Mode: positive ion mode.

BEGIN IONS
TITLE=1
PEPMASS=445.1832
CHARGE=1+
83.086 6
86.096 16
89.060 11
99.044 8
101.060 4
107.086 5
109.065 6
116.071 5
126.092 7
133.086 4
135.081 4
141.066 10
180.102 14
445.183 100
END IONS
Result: Small ions: 141.066 C6H9N2O2+, 135.081 C9H11O+, 133.086 C6H13O3+, 126.092 C7H12NO+, 116.071 C5H10NO2+, 109.065 C7H9O+, 107.086 C8H11+, 101.060 C5H9O2+, 99.044 C5H7O2+, 89.060 C4H9O2+, 86.096 C5H12N+, 83.086 C6H11+. Ranked ion formulas (unconfirmed): C20H25N6O6+ (score 0.28, explains 100%). Eluted at 3.0 min.

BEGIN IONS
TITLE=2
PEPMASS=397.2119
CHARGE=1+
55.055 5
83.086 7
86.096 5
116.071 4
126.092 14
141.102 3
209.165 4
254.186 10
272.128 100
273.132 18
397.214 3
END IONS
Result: Tentative composition C23H29N2O4+. Estimated probability 0.67. Eluted at 3.0 min.
Peaks: 397.214 precursor; 272.128 C16H18NO3+; 209.165 C12H21N2O+; 126.092 C7H12NO+; 116.071 C5H10NO2+; 86.096 C5H12N+; 83.086 C6H11+; 55.055 C4H7+

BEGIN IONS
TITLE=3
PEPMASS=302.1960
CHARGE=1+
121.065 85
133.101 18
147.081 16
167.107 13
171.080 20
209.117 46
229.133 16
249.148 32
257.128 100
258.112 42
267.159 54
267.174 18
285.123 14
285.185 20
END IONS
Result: Likely formula C15H24O5 ([M+NH4]+, ion C15H28NO5+). Estimated probability 0.89. Eluted at 3.0 min.
Peaks: 267.159 C15H23O4+; 249.148 C15H21O3+; 209.117 C12H17O3+; 171.080 C12H11O+; 167.107 C10H15O2+; 147.081 C10H11O+; 133.101 C10H13+; 121.065 C8H9O+

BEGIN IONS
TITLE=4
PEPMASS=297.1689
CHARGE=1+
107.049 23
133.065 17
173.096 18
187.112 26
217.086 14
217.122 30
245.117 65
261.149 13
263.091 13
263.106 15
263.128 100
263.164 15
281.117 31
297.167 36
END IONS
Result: Precursor loses 2 H2O to 261.149. Small ions: 107.049 C7H7O+. Eluted at 3.1 min.

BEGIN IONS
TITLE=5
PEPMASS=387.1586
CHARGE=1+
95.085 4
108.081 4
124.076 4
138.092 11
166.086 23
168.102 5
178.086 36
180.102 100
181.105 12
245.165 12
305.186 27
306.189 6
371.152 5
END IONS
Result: Small ions: 168.102 C9H14NO2+, 166.086 C9H12NO2+, 138.092 C8H12NO+. Ranked ion formulas (unconfirmed): C17H27N2O6S+ (score 0.16, explains 81%). Eluted at 3.1 min.

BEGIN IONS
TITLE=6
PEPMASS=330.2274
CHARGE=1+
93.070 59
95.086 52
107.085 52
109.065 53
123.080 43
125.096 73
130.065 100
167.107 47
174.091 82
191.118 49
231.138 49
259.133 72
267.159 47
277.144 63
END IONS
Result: Tentative composition C17H32NO5+. Estimated probability 0.83. Eluted at 3.1 min.
Peaks: 267.159 C15H23O4+; 231.138 C15H19O2+; 174.091 C11H12NO+; 167.107 C10H15O2+; 130.065 C9H8N+; 125.096 C8H13O+; 123.080 C8H11O+; 109.065 C7H9O+; 107.085 C8H11+; 95.086 C7H11+; 93.070 C7H9+

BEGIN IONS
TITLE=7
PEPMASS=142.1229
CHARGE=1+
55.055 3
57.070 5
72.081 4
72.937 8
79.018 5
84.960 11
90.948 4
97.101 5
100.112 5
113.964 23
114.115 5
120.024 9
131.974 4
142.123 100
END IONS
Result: Tentative composition C8H16NO+. This spectrum alone may not be enough to confirm it. Eluted at 3.1 min.

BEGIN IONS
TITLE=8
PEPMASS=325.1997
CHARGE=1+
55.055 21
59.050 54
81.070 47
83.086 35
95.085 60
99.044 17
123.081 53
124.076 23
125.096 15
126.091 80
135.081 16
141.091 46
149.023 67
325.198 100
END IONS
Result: Small ions: 141.091 C8H13O2+, 135.081 C9H11O+, 126.091 C7H12NO+, 125.096 C8H13O+, 124.076 C7H10NO+, 123.081 C8H11O+, 99.044 C5H7O2+, 95.085 C7H11+, 83.086 C6H11+, 81.070 C6H9+, 59.050 C3H7O+, 55.055 C4H7+. Eluted at 3.1 min.

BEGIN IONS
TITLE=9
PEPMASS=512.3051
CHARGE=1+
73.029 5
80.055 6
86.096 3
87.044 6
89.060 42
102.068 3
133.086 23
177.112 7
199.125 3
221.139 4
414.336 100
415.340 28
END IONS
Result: Tentative composition C27H46NO6S+. This scan alone may not settle the call. Estimated probability 0.68. Eluted at 3.1 min.
Peaks: 414.336 C27H44NO2+; 87.044 C4H7O2+; 73.029 C3H5O2+
Possible structures for C27H45NO6S [M+H]+ (probability): 0.10 CC1CNC2C(C)C3C(CC4C5CCC6CC(OS(=O)(=O)O)CCC6(C)C5CCC43C)OC2(O)C1 (in silico); 0.90 something else

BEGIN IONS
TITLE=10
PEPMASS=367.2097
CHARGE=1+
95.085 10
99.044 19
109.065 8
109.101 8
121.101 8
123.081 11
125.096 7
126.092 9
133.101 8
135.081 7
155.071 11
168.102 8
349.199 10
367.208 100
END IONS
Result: Precursor loses H2O to 349.199. Small ions: 155.071 C8H11O3+, 135.081 C9H11O+, 133.101 C10H13+, 126.092 C7H12NO+, 125.096 C8H13O+, 123.081 C8H11O+, 121.101 C9H13+, 109.101 C8H13+, 109.065 C7H9O+, 99.044 C5H7O2+, 95.085 C7H11+. Eluted at 3.1 min.

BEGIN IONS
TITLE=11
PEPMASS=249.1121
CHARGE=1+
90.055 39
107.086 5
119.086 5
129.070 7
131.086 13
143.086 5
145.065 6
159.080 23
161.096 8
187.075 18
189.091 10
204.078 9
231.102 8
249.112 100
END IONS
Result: The ion is C14H17O4+. Estimated probability 1.00. Eluted at 3.2 min.
Peaks: 249.112 precursor; 231.102 C14H15O3+; 204.078 C12H12O3+•; 189.091 C12H13O2+; 187.075 C12H11O2+; 161.096 C11H13O+; 159.080 C11H11O+; 145.065 C10H9O+; 143.086 C11H11+; 131.086 C10H11+; 129.070 C10H9+; 119.086 C9H11+; 107.086 C8H11+

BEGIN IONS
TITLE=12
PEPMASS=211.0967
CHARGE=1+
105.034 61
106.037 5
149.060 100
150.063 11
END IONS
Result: [M+H]+ of C11H14O4, probably 2-(2-Hydroxyethoxy)ethyl benzoate, O=C(OCCOCCO)c1ccccc1. Likely class: Benzene and substituted derivatives. Estimated probability 0.76. Eluted at 3.2 min.
Peaks: 149.060 C9H9O2+; 105.034 C7H5O+ benzoyl
Possible structures for C11H14O4 [M+H]+ (probability): 0.76 2-(2-Hydroxyethoxy)ethyl benzoate, O=C(OCCOCCO)c1ccccc1; 0.24 something else

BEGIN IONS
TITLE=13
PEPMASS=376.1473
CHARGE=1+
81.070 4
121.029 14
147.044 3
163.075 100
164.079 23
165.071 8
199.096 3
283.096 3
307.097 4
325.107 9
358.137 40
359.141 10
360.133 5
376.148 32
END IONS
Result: Tentative composition C21H24ClFNO2+. Estimated probability 0.56. Eluted at 3.2 min.
Peaks: 376.148 precursor; 358.137 C21H22ClFNO+; 165.071 C10H10FO+; 163.075 C10H11O2+; 121.029 C7H5O2+; 81.070 C6H9+
Possible structures for C21H23ClFNO2 [M+H]+ (probability): 0.30 Haloperidol, O=C(CCCN1CCC(O)(c2ccc(Cl)cc2)CC1)c1ccc(F)cc1; 0.70 something else

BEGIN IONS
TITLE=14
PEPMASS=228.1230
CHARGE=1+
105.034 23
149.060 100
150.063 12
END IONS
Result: [M+NH4]+ of C11H14O4, probably 2-(2-Hydroxyethoxy)ethyl benzoate, O=C(OCCOCCO)c1ccccc1. Likely class: Benzene and substituted derivatives. Estimated probability 0.82. Eluted at 3.2 min.
Peaks: 149.060 C9H9O2+; 105.034 C7H5O+ benzoyl
Possible structures for C11H14O4 [M+NH4]+ (probability): 0.82 2-(2-Hydroxyethoxy)ethyl benzoate, O=C(OCCOCCO)c1ccccc1; 0.18 something else

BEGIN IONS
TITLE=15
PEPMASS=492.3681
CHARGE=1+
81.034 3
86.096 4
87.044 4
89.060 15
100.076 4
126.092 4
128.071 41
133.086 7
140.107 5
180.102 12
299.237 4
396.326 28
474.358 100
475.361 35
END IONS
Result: Tentative composition C29H50NO5+. Estimated probability 0.82. Eluted at 3.2 min.
Peaks: 474.358 C29H48NO4+; 396.326 C27H42NO+; 180.102 C10H14NO2+; 140.107 C8H14NO+; 128.071 C6H10NO2+; 126.092 C7H12NO+; 86.096 C5H12N+

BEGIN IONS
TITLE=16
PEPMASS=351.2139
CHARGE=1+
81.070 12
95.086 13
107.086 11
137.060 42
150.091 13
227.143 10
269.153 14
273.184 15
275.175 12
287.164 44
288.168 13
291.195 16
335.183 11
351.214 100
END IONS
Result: Likely formula C18H32O5 ([M+Na]+, ion C18H32NaO5+). This ion alone may not settle the call. Estimated probability 0.73. Eluted at 3.2 min.
Peaks: 351.214 precursor; 335.183 C17H28NaO5+; 291.195 C18H27O3+; 273.184 C18H25O2+; 227.143 C16H19O+; 137.060 C8H9O2+; 107.086 C8H11+; 95.086 C7H11+; 81.070 C6H9+

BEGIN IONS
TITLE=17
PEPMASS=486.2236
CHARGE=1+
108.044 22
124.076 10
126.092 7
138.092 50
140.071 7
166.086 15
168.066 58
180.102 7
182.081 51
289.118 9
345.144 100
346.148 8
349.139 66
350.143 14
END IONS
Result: Small ions: 168.066 C8H10NO3+, 166.086 C9H12NO2+, 140.071 C7H10NO2+, 138.092 C8H12NO+, 126.092 C7H12NO+, 124.076 C7H10NO+, 108.044 C6H6NO+. Ranked ion formulas (unconfirmed): C25H32N3O7+ (score 0.49, explains 90%). Eluted at 3.2 min.

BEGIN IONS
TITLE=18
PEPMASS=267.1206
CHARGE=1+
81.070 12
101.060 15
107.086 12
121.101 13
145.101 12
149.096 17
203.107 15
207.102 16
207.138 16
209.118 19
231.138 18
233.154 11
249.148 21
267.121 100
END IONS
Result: Likely formula C12H20O5 ([M+Na]+, ion C12H20NaO5+). This scan alone may not settle the call. Estimated probability 0.78. Eluted at 3.3 min.
Peaks: 267.121 precursor; 209.118 C12H17O3+; 207.102 C12H15O3+; 149.096 C10H13O+; 145.101 C11H13+; 121.101 C9H13+; 107.086 C8H11+; 101.060 C5H9O2+; 81.070 C6H9+

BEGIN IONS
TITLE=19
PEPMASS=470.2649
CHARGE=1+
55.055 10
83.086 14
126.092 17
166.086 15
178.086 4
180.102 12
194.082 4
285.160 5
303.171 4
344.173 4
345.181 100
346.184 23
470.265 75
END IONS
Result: Tentative composition C26H36N3O5+. Possibly formed in the source. Estimated probability 0.89. Eluted at 3.3 min.
Peaks: 470.265 precursor; 345.181 C19H25N2O4+; 285.160 C17H21N2O2+; 180.102 C10H14NO2+; 178.086 C10H12NO2+; 166.086 C9H12NO2+; 126.092 C7H12NO+; 83.086 C6H11+; 55.055 C4H7+

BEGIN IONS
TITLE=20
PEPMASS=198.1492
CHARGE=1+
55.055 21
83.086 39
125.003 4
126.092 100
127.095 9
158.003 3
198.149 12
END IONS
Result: Tentative composition C11H20NO2+. Estimated probability 0.66. Eluted at 3.3 min.
Peaks: 198.149 precursor; 126.092 C7H12NO+; 83.086 C6H11+; 55.055 C4H7+

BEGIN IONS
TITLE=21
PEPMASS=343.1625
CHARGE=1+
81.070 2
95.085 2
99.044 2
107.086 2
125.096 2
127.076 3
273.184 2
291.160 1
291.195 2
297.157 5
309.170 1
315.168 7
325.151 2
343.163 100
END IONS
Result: Tentative composition C17H24N2NaO4+. This scan alone may not settle the call. Estimated probability 0.69. Eluted at 3.3 min.
Peaks: 343.163 precursor; 315.168 C16H24N2NaO3+; 297.157 C16H22N2NaO2+; 291.160 C17H23O4+; 127.076 C7H11O2+; 125.096 C8H13O+; 107.086 C8H11+; 99.044 C5H7O2+; 95.085 C7H11+; 81.070 C6H9+

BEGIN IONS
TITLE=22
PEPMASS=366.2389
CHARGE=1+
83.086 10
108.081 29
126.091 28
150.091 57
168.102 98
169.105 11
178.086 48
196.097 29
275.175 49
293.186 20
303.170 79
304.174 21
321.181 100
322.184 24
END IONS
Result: Precursor loses C2H7N to 321.181, C3H9NO2 to 275.175. Ranked ion formulas (unconfirmed): C19H32N3O4+ (score 0.63, explains 82%). The first would be C19H31N3O4 as [M+H]+. Assuming C19H32N3O4+: peaks explained: 321.181 C17H25N2O4+, 303.170 C17H23N2O3+, 293.186 C16H25N2O3+, 275.175 C16H23N2O2+, 196.097 C10H14NO3+, 178.086 C10H12NO2+, 168.102 C9H14NO2+, 150.091 C9H12NO+, 126.091 C7H12NO+, 108.081 C7H10N+, 83.086 C6H11+. Eluted at 3.3 min.

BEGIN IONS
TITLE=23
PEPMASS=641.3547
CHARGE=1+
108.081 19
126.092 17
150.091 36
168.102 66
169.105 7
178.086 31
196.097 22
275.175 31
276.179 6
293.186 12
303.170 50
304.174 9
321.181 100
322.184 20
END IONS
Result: Tentative composition C34H49N4O8+. This ion alone may not settle the call. Estimated probability 0.90. Eluted at 3.3 min.
Peaks: 321.181 C17H25N2O4+; 303.170 C17H23N2O3+; 293.186 C16H25N2O3+; 275.175 C16H23N2O2+; 196.097 C10H14NO3+; 178.086 C10H12NO2+; 168.102 C9H14NO2+; 150.091 C9H12NO+; 126.092 C7H12NO+; 108.081 C7H10N+

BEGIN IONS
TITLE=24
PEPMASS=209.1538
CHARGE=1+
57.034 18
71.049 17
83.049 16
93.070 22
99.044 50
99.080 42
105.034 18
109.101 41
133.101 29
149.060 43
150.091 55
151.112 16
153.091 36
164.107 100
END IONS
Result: Likely formula C13H20O2 ([M+H]+, ion C13H21O2+). Estimated probability 0.85. Eluted at 3.3 min.
Peaks: 153.091 C9H13O2+; 151.112 C10H15O+; 133.101 C10H13+; 109.101 C8H13+; 105.034 C7H5O+; 99.080 C6H11O+; 99.044 C5H7O2+; 93.070 C7H9+; 83.049 C5H7O+; 71.049 C4H7O+; 57.034 C3H5O+

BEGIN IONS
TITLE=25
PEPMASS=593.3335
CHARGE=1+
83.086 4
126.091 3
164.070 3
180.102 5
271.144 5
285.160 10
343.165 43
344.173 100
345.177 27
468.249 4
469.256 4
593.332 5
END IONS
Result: Likely formula C33H44N4O6 ([M+H]+, ion C33H45N4O6+). Likely class: Tetrapyrroles and derivatives. Estimated probability 0.73. Eluted at 3.3 min.
Peaks: 593.332 precursor; 468.249 C26H34N3O5+; 344.173 C19H24N2O4+•; 343.165 C19H23N2O4+; 285.160 C17H21N2O2+; 271.144 C16H19N2O2+; 180.102 C10H14NO2+
Possible structures for C33H44N4O6 [M+H]+ (probability): 0.16 CCC1=C(C)C(Cc2[nH]c(C=C3N=C(CC4NC(=O)C(C)C4CC)C(C)=C3CCC(=O)O)c(CCC(=O)O)c2C)NC1=O (in silico); 0.84 something else

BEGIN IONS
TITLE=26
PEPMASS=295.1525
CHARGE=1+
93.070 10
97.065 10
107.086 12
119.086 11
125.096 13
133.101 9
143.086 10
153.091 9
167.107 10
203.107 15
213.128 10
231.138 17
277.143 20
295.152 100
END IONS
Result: Tentative composition C14H24NaO5+. This ion alone may not settle the call. Estimated probability 0.79. Eluted at 3.4 min.
Peaks: 295.152 precursor; 203.107 C13H15O2+; 167.107 C10H15O2+; 153.091 C9H13O2+; 143.086 C11H11+; 133.101 C10H13+; 125.096 C8H13O+; 119.086 C9H11+; 107.086 C8H11+; 97.065 C6H9O+; 93.070 C7H9+

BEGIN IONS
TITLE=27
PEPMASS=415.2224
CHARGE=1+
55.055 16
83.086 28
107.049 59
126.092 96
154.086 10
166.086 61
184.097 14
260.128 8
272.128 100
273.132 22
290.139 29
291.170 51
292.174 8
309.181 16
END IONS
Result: Likely formula C23H30N2O5 ([M+H]+, ion C23H31N2O5+). Estimated probability 0.72. Eluted at 3.4 min.
Peaks: 309.181 C16H25N2O4+; 291.170 C16H23N2O3+; 290.139 C16H20NO4+; 272.128 C16H18NO3+; 260.128 C15H18NO3+; 184.097 C9H14NO3+; 166.086 C9H12NO2+; 154.086 C8H12NO2+; 126.092 C7H12NO+; 107.049 C7H7O+; 83.086 C6H11+; 55.055 C4H7+

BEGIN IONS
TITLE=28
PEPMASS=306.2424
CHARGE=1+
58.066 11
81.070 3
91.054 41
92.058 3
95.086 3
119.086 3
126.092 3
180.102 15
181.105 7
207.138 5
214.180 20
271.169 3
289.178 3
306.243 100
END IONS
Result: Tentative composition C19H32NO2+. This scan alone may not settle the call. Estimated probability 0.84. Eluted at 3.4 min.
Peaks: 306.243 precursor; 214.180 C12H24NO2+; 207.138 C13H19O2+; 180.102 C10H14NO2+; 126.092 C7H12NO+; 119.086 C9H11+; 95.086 C7H11+; 91.054 C7H7+; 81.070 C6H9+; 58.066 C3H8N+

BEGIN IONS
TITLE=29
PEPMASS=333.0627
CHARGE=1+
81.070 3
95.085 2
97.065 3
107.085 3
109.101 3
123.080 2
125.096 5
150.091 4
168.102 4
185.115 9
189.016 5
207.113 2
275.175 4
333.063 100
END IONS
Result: Tentative composition C12H14N4NaO4S+. This scan alone may not settle the call. Estimated probability 0.83. Eluted at 3.4 min.
Peaks: 333.063 precursor; 189.016 C8H6NaO4+; 168.102 C9H14NO2+; 150.091 C9H12NO+; 125.096 C8H13O+; 123.080 C8H11O+; 109.101 C8H13+; 107.085 C8H11+; 97.065 C6H9O+; 95.085 C7H11+; 81.070 C6H9+

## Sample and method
Organism or sample type: Homo sapiens
MS platform: Q Exactive
Sample: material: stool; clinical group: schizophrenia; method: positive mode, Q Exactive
Dataset: Schizophrenia and aging study
